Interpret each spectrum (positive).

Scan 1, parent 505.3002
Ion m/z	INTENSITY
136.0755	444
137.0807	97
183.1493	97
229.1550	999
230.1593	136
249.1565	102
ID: Tentatively CCC(C)C(NC(=O)C1CCCN1C(=O)C(NC(=O)C(N)Cc1ccc(O)cc1)C(C)CC)C(=O)O or a related isomer (C26H40N4O6, [M+H]+). Retention 3.5 min.
Annotated peaks: 136.0755: C8H10NO+ | 183.1493: C10H19N2O+ | 229.1550: C11H21N2O3+ | 249.1565: C9H21N4O4+
Possible structures for C26H40N4O6 [M+H]+ (probability): CCC(C)C(NC(=O)C1CCCN1C(=O)C(NC(=O)C(N)Cc1ccc(O)cc1)C(C)CC)C(=O)O: 0.38 | CCC(C)C(NC(=O)C1CCCN1C(=O)C(CC(C)C)NC(=O)C(N)Cc1ccc(O)cc1)C(=O)O (in silico): 0.03 | CCC(C)C(NC(=O)C(N)Cc1ccc(O)cc1)C(=O)N1CCCC1C(=O)NC(CC(C)C)C(=O)O (in silico): 0.03 | not listed: 0.56

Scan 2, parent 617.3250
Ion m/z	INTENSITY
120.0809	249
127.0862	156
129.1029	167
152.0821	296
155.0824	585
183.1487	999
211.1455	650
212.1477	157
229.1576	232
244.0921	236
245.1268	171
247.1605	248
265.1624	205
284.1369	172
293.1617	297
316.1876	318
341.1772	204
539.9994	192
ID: Tentative composition C30H45N6O8+. Retention 3.5 min.
Annotated peaks: 120.0809: C8H10N+ | 127.0862: C6H11N2O+ | 129.1029: C6H13N2O+ | 152.0821: C7H10N3O+ | 155.0824: C7H11N2O2+ | 183.1487: C10H19N2O+ | 229.1576: C16H21O+ | 244.0921: C9H14N3O5+

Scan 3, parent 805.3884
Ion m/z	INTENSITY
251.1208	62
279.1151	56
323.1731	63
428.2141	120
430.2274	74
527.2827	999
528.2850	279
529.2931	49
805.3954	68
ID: Ion C37H57N8O10S+, likely [M+H]+ of C37H56N8O10S; structure open. Retention 3.5 min.
Possible structures for C37H56N8O10S [M+H]+ (probability): CSCCC(N)C(=O)NC(Cc1ccccc1)C(=O)N1CCCC1C(=O)N1CCCC1C(=O)NC(CCC(N)=O)C(=O)NC(CO)C(=O)NC(C(=O)O)C(C)C (in silico): 0.21 | not listed: 0.79

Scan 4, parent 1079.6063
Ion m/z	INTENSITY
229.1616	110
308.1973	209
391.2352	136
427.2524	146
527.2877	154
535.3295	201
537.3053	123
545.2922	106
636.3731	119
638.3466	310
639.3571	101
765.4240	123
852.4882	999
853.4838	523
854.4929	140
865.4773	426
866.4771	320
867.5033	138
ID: Tentative composition C49H83N12O15+. A better scan would help confirm this. Retention 3.5 min.

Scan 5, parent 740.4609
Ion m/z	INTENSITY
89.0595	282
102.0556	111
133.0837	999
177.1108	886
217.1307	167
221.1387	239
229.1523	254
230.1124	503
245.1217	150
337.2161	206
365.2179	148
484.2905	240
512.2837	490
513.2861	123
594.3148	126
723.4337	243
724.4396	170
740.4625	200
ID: Tentative composition C32H70NO17+. Retention 3.5 min.
Annotated peaks: 89.0595: C4H9O2+ | 177.1108: C8H17O4+ | 221.1387: C10H21O5+ | 337.2161: C23H29O2+ | 365.2179: C17H33O8+ | 723.4337: C32H67O17+ (NH3 lost) | 724.4396: C31H66NO17+ (CH4 lost) | 740.4625: C32H70NO17+ precursor

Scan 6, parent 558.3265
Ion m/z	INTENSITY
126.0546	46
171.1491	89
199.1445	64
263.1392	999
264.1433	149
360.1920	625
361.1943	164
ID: [M+H]+ of C29H43N5O6; probably CC(C)C(N)C(=O)NC(C(=O)N1CCCC1C(=O)N1CCCC1C(=O)NC(Cc1ccccc1)C(=O)O)C(C)C or a near isomer. Retention 3.5 min.
Annotated peaks: 126.0546: C6H8NO2+ | 171.1491: C9H19N2O+ | 199.1445: C10H19N2O2+ | 263.1392: C14H19N2O3+ | 360.1920: C19H26N3O4+
Possible structures for C29H43N5O6 [M+H]+ (probability): CC(C)C(N)C(=O)NC(C(=O)N1CCCC1C(=O)N1CCCC1C(=O)NC(Cc1ccccc1)C(=O)O)C(C)C: 0.78 | not listed: 0.22

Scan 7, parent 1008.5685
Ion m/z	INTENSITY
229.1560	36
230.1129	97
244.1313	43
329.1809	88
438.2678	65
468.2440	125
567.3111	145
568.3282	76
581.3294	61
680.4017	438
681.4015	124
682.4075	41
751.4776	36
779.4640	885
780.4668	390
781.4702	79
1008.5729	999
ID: Tentatively CCC(C)C(NC(=O)C(CCC(=O)O)NC(=O)C(CC(C)C)NC(=O)C(CCC(N)=O)NC(=O)C1CCCN1C(=O)C(N)C(C)C)C(=O)NC(C(=O)N1CCCC1C(=O)NC(CC(N)=O)C(=O)O)C(C)C or a related isomer (C46H77N11O14, [M+H]+). Retention 3.5 min.
Possible structures for C46H77N11O14 [M+H]+ (probability): CCC(C)C(NC(=O)C(CCC(=O)O)NC(=O)C(CC(C)C)NC(=O)C(CCC(N)=O)NC(=O)C1CCCN1C(=O)C(N)C(C)C)C(=O)NC(C(=O)N1CCCC1C(=O)NC(CC(N)=O)C(=O)O)C(C)C: 0.60 | not listed: 0.40

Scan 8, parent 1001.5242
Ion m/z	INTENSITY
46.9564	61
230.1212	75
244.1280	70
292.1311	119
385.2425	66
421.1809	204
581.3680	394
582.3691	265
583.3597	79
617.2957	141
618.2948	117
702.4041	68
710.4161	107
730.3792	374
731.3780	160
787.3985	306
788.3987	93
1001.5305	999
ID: Ion C47H73N10O14+, likely [M+H]+ of C47H72N10O14; structure open. A better scan would help confirm this. Retention 3.5 min.
Possible structures for C47H72N10O14 [M+H]+ (probability): CC(C)CC(NC(=O)C(NC(=O)C1CCCN1C(=O)C(CCC(=O)O)NC(=O)C(CCC(N)=O)NC(=O)C(N)Cc1ccc(O)cc1)C(C)C)C(=O)NCC(=O)N1CCCC1C(=O)NC(C(=O)O)C(C)C: 0.31 | not listed: 0.69

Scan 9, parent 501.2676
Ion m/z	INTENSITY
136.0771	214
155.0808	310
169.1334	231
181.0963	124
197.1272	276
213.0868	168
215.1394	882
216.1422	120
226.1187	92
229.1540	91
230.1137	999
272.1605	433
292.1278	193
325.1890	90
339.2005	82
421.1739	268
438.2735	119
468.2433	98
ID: Tentative composition C21H37N6O8+. The call may need more than this one scan. Retention 3.6 min.
Annotated peaks: 136.0771: C8H10NO+ | 155.0808: C7H11N2O2+ | 169.1334: C9H17N2O+ | 181.0963: C9H13N2O2+ | 197.1272: C10H17N2O2+ | 215.1394: C10H19N2O3+ | 226.1187: C10H16N3O3+ | 229.1540: C11H21N2O3+ | 230.1137: C9H16N3O4+ | 272.1605: C12H22N3O4+

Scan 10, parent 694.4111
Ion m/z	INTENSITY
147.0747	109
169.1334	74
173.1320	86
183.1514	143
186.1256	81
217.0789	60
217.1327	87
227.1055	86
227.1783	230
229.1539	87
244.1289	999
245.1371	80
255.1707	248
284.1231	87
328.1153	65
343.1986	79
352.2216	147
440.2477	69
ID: Ion C33H56N7O9+, likely [M+H]+ of C33H55N7O9; structure open. Retention 3.6 min.
Annotated peaks: 169.1334: C9H17N2O+ | 173.1320: C13H17+ | 217.1327: C13H17N2O+ | 227.1783: C17H23+ | 229.1539: C11H21N2O3+ | 255.1707: C13H23N2O3+

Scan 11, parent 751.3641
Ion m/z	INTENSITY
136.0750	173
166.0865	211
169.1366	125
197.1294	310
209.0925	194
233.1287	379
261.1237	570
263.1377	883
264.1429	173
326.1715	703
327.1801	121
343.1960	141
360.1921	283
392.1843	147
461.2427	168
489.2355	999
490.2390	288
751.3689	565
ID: [M+H]+ of C38H50N6O10; probably CC(C)C(NC(=O)C1CCCN1C(=O)C(N)Cc1ccc(O)cc1)C(=O)NC(CCC(=O)O)C(=O)N1CCCC1C(=O)NC(Cc1ccccc1)C(=O)O or a near isomer. Class: Carboxylic acids and derivatives. Retention 3.6 min.
Annotated peaks: 136.0750: C8H10NO+ | 166.0865: C9H12NO2+ | 197.1294: C10H17N2O2+ | 209.0925: C10H13N2O3+ | 233.1287: C13H17N2O2+ | 261.1237: C14H17N2O3+ | 751.3689: C38H51N6O10+ precursor
Possible structures for C38H50N6O10 [M+H]+ (probability): CC(C)C(NC(=O)C1CCCN1C(=O)C(N)Cc1ccc(O)cc1)C(=O)NC(CCC(=O)O)C(=O)N1CCCC1C(=O)NC(Cc1ccccc1)C(=O)O: 0.76 | not listed: 0.24

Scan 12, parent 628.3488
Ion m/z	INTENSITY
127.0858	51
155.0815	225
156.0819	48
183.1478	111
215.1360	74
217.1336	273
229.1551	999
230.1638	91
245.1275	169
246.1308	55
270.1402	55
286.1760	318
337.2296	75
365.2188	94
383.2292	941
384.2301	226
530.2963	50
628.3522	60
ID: Tentative composition C32H47N6O7+. The selected precursor is its M+1 isotope peak. Retention 3.6 min.

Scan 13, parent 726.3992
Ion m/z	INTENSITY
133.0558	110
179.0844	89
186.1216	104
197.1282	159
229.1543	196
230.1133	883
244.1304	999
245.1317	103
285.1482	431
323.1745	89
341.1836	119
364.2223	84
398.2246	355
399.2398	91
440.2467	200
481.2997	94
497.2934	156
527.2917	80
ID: Tentative composition C33H56N7O11+. Retention 3.6 min.
Annotated peaks: 179.0844: C14H11+ | 197.1282: C10H17N2O2+ | 229.1543: C11H21N2O3+

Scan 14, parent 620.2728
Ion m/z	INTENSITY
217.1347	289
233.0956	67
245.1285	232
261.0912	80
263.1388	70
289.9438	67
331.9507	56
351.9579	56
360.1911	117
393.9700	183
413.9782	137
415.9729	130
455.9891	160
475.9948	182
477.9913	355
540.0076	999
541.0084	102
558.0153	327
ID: Ion C29H42N5O8S+, likely [M+H]+ of C29H41N5O8S; structure open. Some main peaks are unassigned, so the spectrum may be mixed. Retention 3.6 min.

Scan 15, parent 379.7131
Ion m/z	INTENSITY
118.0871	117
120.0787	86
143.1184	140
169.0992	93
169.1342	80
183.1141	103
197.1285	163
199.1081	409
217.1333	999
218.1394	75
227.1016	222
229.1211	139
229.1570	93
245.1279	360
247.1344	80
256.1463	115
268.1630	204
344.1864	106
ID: By mass alone: 118.0871 C5H12NO2+. Retention 3.6 min.

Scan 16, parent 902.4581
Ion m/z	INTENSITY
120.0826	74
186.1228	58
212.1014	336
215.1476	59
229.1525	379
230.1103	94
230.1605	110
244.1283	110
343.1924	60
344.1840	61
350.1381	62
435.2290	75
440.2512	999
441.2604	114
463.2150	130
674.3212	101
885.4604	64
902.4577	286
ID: Ion C42H64N9O13+, likely [M+H]+ of C42H63N9O13; structure open. A better scan would help confirm this. Retention 3.6 min.
Annotated peaks: 120.0826: C8H10N+ | 230.1605: C9H20N5O2+ | 902.4577: C42H64N9O13+ precursor
Possible structures for C42H63N9O13 [M+H]+ (probability): CCC(C)C(NC(=O)C1CCCN1C(=O)C(CC(N)=O)NC(=O)C1CCCN1C(=O)C(NC(=O)C(CC(=O)O)NC(=O)C(CO)NC(=O)C(N)Cc1ccccc1)C(C)CC)C(=O)O: 0.22 | not listed: 0.78

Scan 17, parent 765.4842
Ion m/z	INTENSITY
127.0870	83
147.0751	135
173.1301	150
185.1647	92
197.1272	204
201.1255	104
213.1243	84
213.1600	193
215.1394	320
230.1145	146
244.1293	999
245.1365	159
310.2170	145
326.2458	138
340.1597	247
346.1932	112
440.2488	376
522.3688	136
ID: Ion C37H65N8O9+, likely [M+H]+ of C37H64N8O9; structure open. Retention 3.6 min.
Annotated peaks: 127.0870: C6H11N2O+ | 173.1301: C8H17N2O2+ | 185.1647: C10H21N2O+ | 213.1243: C10H17N2O3+ | 213.1600: C11H21N2O2+ | 215.1394: C10H19N2O3+

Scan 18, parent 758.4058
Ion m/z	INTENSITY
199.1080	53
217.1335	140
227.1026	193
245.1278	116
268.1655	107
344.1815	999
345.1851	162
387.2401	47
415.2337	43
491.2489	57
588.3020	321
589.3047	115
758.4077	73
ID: Ion C37H56N7O10+, likely [M+H]+ of C37H55N7O10; structure open. Retention 3.7 min.
Annotated peaks: 199.1080: C9H15N2O3+ | 217.1335: C13H17N2O+ | 245.1278: C14H17N2O2+ | 268.1655: C13H22N3O3+ | 758.4077: C37H56N7O10+ precursor
Possible structures for C37H55N7O10 [M+H]+ (probability): CC(NC(=O)C(N)C(C)C)C(=O)N1CCCC1C(=O)NC(Cc1ccccc1)C(=O)N1CCCC1C(=O)NC(CCC(=O)O)C(=O)NC(C(=O)O)C(C)C (in silico): 0.22 | not listed: 0.78

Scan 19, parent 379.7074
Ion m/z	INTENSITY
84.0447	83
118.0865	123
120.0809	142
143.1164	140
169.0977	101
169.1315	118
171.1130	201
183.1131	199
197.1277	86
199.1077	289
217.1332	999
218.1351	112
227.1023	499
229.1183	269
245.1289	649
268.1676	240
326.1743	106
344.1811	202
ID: By mass alone: 118.0865 C5H12NO2+. Retention 3.7 min.

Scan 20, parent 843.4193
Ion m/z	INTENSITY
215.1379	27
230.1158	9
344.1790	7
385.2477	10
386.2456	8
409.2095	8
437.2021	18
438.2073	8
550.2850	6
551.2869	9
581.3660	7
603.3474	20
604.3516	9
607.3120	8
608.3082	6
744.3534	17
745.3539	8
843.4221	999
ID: Ion C38H60N8NaO12+, likely [M+Na]+ of C38H60N8O12; structure open. Another ion of the same compound would help confirm this. Retention 3.7 min.

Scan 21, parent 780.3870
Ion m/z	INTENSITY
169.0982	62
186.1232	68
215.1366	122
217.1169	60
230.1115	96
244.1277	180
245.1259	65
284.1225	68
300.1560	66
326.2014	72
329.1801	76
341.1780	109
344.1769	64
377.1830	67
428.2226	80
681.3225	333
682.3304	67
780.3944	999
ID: Ion C37H55N7NaO10+, likely [M+Na]+ of C37H55N7O10; structure open. Another ion of the same compound would help confirm this. Retention 3.7 min.

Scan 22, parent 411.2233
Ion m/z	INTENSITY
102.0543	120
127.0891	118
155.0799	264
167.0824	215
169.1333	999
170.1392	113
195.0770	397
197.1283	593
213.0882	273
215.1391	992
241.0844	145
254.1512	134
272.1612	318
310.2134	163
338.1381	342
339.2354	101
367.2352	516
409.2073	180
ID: Losses from the precursor: CO2 to 367.2352. By mass alone: 102.0543 C4H8NO2+. Retention 3.7 min.

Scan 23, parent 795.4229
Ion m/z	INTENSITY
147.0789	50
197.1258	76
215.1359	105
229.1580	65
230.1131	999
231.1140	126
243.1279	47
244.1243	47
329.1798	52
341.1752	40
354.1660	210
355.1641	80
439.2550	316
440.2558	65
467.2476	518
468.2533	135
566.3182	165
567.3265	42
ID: Ion C36H59N8O12+, likely [M+H]+ of C36H58N8O12; structure open. Retention 3.7 min.
Annotated peaks: 229.1580: C16H21O+ | 243.1279: C6H19N4O6+ | 244.1243: C5H18N5O6+
Possible structures for C36H58N8O12 [M+H]+ (probability): CCC(C)C(NC(=O)C(CCC(=O)O)NC(=O)C(CC(C)C)NC(=O)C1CCC(=O)N1)C(=O)NC(C(=O)N1CCCC1C(=O)NC(CC(N)=O)C(=O)O)C(C)C (in silico): 0.08 | CCC(C)C(NC(=O)C1CCC(=O)N1)C(=O)NC(CCC(=O)O)C(=O)NC(C(=O)NC(C(=O)N1CCCC1C(=O)NC(CC(N)=O)C(=O)O)C(C)C)C(C)CC (in silico): 0.03 | not listed: 0.89

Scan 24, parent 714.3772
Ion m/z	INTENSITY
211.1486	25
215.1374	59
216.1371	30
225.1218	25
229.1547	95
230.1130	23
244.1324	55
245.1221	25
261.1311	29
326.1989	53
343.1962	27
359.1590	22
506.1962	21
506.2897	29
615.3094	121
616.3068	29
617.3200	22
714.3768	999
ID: No confident match or formula. Retention 3.7 min.

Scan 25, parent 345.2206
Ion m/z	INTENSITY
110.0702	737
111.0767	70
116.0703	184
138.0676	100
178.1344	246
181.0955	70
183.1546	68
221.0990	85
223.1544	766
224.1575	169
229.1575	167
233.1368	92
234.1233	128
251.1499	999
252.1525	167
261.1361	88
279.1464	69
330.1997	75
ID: Likely magnesium adduct ion: MgC13H34N2O5Na+. Retention 3.7 min.

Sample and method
MS platform: maXis
Time: 3 h
Setting: bioreactor
Treatment: Tyrosocholic acid
Title: Bile Acid Bioreactor Samples
Tags: Bile Acids
